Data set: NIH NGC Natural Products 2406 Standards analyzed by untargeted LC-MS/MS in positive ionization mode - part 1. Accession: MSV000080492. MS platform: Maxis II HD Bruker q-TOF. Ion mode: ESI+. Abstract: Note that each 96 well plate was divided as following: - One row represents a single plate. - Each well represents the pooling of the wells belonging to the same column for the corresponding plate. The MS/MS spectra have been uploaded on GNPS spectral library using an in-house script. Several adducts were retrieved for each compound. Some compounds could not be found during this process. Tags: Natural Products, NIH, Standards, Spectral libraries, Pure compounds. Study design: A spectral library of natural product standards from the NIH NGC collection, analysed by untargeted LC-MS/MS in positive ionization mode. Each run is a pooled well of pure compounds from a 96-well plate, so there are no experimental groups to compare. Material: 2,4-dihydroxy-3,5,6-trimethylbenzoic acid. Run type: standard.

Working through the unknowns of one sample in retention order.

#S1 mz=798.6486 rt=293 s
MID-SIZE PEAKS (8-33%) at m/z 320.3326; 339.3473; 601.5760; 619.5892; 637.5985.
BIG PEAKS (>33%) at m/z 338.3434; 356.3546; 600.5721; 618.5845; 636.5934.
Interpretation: C46H88NO9+; most likely C46H89NO10 as [M+H-H2O]+. No structure assigned. Confidence 0.76.
Peaks: 320.3326 = C22H42N+; 338.3434 = C22H44NO+; 356.3546 = C22H46NO2+; 600.5721 = C40H74NO2+ (loss of C6H14O7); 618.5845 = C40H76NO3+ (loss of C6H12O6); 636.5934 = C40H78NO4+ (loss of C6H10O5)

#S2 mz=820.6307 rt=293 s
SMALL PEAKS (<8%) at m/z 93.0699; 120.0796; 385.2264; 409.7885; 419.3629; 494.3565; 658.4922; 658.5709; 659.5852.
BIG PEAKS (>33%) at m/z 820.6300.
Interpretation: Best ion formula, uncertain: C46H87NNaO9+. Another ion of the same compound would help confirm this. Confidence 0.77.
Peaks: 93.0699 = C7H9+; 658.5709 = C40H77NNaO4+ (loss of C6H10O5); 659.5852 = C39H79O7+ (loss of C7H8NNaO2); 820.6300 = C46H87NNaO9+ (precursor)

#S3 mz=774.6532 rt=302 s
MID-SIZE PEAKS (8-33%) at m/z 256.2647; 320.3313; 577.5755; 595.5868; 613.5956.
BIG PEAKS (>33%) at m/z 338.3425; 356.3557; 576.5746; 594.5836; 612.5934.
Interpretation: Probably HexCer 38:0;O3, C44H87NO9, as [M+H]+. Confidence 0.74.
Peaks: 256.2647 = C16H34NO+; 320.3313 = C22H42N+; 338.3425 = C22H44NO+; 356.3557 = C22H46NO2+; 576.5746 = C38H74NO2+ (loss of C6H14O7); 594.5836 = C38H76NO3+ (loss of C6H12O6); 612.5934 = C38H78NO4+ (loss of C6H10O5)
